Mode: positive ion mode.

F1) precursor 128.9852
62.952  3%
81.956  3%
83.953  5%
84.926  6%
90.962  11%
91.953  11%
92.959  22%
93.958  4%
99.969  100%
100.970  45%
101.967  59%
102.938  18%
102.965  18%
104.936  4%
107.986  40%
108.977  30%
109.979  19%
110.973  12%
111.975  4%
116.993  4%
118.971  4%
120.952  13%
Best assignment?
Neutral losses: H2O to 110.973, HF to 108.977. No confident formula. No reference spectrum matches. Elutes at 0.2 min.

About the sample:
Species: Rivulariaceae (cyanobacteria)
Acquired on: maXis
Study design: Extracts and solid-phase extraction (SPE) fractions of cyanobacteria (Rivulariaceae) were analysed by LC-MS/MS for molecular networking. The runs include crude extracts, SPE fractions, methanol blanks and QC samples; no treatment comparison is designed.
Method: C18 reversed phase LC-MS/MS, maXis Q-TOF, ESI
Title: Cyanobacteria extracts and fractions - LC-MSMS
